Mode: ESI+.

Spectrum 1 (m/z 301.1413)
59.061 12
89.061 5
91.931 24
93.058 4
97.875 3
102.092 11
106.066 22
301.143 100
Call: By mass alone: 106.066 C7H8N+, 89.061 C4H9O2+, 59.061 C2H7N2+. Often a marker: 89.061 (polyethylene glycol unit); isomers are possible. No formula scored well. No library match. Observed at 6.6 min.

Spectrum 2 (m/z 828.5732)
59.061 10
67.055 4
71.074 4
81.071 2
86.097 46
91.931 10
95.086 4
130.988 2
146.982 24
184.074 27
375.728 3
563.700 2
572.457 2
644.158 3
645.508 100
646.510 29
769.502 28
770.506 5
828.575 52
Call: Tentatively the lipid PC 35:1;O2 (C43H84NO10P, [M+Na]+). Observed at 6.6 min.
Annotated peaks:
828.575 C43H84NNaO10P+ precursor
769.502 C40H75NaO10P+ loss of C3H9N
146.982 C2H5NaO4P+
95.086 C7H11+
86.097 C5H12N+

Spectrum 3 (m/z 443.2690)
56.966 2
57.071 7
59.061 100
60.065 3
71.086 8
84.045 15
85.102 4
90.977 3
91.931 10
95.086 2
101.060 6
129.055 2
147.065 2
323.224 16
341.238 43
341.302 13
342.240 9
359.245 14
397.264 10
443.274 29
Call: By mass alone: 84.045 C4H6NO+, 71.086 C5H11+, 59.061 C2H7N2+, 57.071 C4H9+. Often a marker: 84.045 (glutamate or glutamine fragment); isomers are possible. Tentative formulas, best first: C21H39N4O4S+ (score 0.23, explains 79%). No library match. Observed at 6.6 min.

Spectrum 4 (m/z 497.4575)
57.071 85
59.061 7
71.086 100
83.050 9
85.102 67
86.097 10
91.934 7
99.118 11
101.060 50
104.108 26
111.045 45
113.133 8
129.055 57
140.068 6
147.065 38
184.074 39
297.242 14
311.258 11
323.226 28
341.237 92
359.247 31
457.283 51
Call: By mass alone: 113.133 C8H17+, 104.108 C5H14NO+, 99.118 C7H15+, 86.097 C5H12N+, 85.102 C6H13+, 71.086 C5H11+, 59.061 C2H7N2+, 57.071 C4H9+. Often a marker: 104.108 (choline); isomers are possible. No formula scored well. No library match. Observed at 6.7 min.

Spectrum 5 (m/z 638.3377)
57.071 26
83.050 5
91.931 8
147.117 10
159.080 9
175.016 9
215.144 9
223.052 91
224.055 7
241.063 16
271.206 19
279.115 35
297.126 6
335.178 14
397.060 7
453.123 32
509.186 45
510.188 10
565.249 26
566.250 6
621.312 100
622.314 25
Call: Tentatively CC(C)(C)c1ccc(OP2OCC3(CO2)COP(=O)(Oc2ccc(C(C)(C)C)cc2C(C)(C)C)OC3)c(C(C)(C)C)c1 (C33H50O7P2, [M+NH4]+). Observed at 6.8 min.
Possible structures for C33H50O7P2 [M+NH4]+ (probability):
CC(C)(C)c1ccc(OP2OCC3(CO2)COP(=O)(Oc2ccc(C(C)(C)C)cc2C(C)(C)C)OC3)c(C(C)(C)C)c1: 55%
none of these: 45%
Annotated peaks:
621.312 C33H51O7P2+ loss of NH3
565.249 C29H43O7P2+ loss of C4H11N
509.186 C25H35O7P2+
453.123 C21H27O7P2+
397.060 C17H19O7P2+
297.126 C15H22O4P+
271.206 C19H27O+
241.063 C11H14O4P+
215.144 C15H19O+
175.016 C6H8O4P+
159.080 C11H11O+
147.117 C11H15+
83.050 C5H7O+
57.071 C4H9+

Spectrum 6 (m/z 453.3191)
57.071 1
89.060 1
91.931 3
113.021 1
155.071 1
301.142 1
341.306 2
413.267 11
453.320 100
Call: Tentative composition C24H46NaO6+. Observed at 6.8 min.

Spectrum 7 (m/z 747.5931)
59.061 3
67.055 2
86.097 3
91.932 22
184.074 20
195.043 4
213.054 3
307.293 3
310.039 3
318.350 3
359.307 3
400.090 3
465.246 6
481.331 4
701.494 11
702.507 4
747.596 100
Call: By mass alone: 86.097 C5H12N+, 67.055 C5H7+, 59.061 C2H7N2+. No formula scored well. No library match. Observed at 6.8 min.

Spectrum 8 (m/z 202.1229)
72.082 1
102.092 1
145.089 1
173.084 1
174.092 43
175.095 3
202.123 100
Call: Tentatively 6-ethoxy-2,4-dimethylquinoline, CCOc1ccc2nc(C)cc(C)c2c1 (C13H15NO, [M+H]+). Observed at 6.8 min.
Possible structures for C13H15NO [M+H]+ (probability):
6-ethoxy-2,4-dimethylquinoline, CCOc1ccc2nc(C)cc(C)c2c1: 66%
none of these: 34%
Annotated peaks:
202.123 C13H16NO+ precursor
174.092 C11H12NO+ loss of C2H4

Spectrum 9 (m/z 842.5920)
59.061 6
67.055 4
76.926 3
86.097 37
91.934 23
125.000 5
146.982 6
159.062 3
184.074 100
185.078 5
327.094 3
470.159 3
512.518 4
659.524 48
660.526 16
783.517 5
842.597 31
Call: By mass alone: 86.097 C5H12N+, 59.061 C2H7N2+. No formula scored well. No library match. Observed at 6.9 min.

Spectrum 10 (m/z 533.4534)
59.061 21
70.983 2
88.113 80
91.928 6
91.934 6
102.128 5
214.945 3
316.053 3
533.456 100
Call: Ion formula C32H62NaO4+; adduct and structure open. Another ion of the same compound would help confirm this. Much of the strong signal is not assigned to this ion. Observed at 6.9 min.

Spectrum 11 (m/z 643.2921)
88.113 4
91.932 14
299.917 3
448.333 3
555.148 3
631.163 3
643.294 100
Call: Ion formula C33H50NaO7P2+; adduct and structure open. Another ion of the same compound would help confirm this. Observed at 6.9 min.

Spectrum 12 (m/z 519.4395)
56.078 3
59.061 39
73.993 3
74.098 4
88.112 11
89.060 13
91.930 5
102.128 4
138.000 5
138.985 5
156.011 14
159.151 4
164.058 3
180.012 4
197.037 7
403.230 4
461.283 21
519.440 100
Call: Ion formula C31H60NaO4+; adduct and structure open. Another ion of the same compound would help confirm this. Observed at 6.9 min.

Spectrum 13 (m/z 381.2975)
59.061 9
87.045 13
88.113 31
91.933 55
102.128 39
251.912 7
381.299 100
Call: Ion formula C21H42NaO4+; adduct and structure open. Another ion of the same compound would help confirm this. Much of the strong signal is not assigned to this ion. Observed at 6.9 min.

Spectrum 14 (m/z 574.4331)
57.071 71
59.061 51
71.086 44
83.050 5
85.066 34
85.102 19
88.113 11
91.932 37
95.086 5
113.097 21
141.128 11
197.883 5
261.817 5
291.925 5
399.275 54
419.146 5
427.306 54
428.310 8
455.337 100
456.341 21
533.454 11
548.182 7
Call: By mass alone: 88.113 C5H14N+, 85.102 C6H13+, 71.086 C5H11+, 59.061 C2H7N2+, 57.071 C4H9+. No formula scored well. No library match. Observed at 7.0 min.

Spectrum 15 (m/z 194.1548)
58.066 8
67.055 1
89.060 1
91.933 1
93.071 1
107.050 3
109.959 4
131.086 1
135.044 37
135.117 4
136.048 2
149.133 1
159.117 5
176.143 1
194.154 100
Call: C12H20NO+; most likely C12H19NO as [M+H]+. No structure assigned. Observed at 7.0 min.

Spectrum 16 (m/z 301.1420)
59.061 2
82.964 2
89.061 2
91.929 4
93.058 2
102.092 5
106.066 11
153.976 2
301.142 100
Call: By mass alone: 106.066 C7H8N+, 89.061 C4H9O2+, 59.061 C2H7N2+. Often a marker: 89.061 (polyethylene glycol unit); isomers are possible. No formula scored well. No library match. Observed at 7.0 min.

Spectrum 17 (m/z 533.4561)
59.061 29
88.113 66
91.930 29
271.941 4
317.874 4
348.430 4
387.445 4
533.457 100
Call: Ion formula C32H62NaO4+; adduct and structure open. Another ion of the same compound would help confirm this. Much of the strong signal is not assigned to this ion. Observed at 7.1 min.

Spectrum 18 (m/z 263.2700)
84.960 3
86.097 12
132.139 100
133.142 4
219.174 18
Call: Tentative composition C14H35N2O2+. Observed at 7.1 min.
Annotated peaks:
132.139 C7H18NO+
86.097 C5H12N+

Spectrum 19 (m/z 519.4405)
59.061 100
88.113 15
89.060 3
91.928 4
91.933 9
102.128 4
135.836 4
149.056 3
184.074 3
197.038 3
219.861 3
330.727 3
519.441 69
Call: Tentative composition C31H60NaO4+. Another ion of the same compound would help confirm this. Much of the strong signal is not assigned to this ion. Observed at 7.1 min.

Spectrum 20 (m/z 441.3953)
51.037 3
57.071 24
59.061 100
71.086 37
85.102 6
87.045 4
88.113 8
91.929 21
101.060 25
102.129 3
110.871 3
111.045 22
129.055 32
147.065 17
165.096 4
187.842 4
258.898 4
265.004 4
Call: C27H53O4+; most likely C27H52O4 as [M+H]+. No structure assigned. Likely class: Fatty Acyls. Observed at 7.1 min.
Possible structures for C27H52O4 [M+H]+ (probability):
CCCCCCCCCCCCCOC(=O)CCCCC(=O)OCCCCCCCC (in silico): 14%
none of these: 86%
Annotated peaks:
147.065 C6H11O4+
129.055 C6H9O3+
111.045 C6H7O2+
101.060 C5H9O2+
85.102 C6H13+
71.086 C5H11+
57.071 C4H9+

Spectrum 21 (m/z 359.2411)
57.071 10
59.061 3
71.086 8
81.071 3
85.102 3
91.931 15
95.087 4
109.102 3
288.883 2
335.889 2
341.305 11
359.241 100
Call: Ion formula C17H36NaO6+; adduct and structure open. Another ion of the same compound would help confirm this. Observed at 7.1 min.

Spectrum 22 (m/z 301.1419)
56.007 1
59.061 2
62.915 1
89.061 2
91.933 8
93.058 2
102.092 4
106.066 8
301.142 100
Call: By mass alone: 106.066 C7H8N+, 89.061 C4H9O2+, 59.061 C2H7N2+. Often a marker: 89.061 (polyethylene glycol unit); isomers are possible. No formula scored well. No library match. Observed at 7.2 min.

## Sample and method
Organism: Homo sapiens
MS platform: Q-Exactive
Preparation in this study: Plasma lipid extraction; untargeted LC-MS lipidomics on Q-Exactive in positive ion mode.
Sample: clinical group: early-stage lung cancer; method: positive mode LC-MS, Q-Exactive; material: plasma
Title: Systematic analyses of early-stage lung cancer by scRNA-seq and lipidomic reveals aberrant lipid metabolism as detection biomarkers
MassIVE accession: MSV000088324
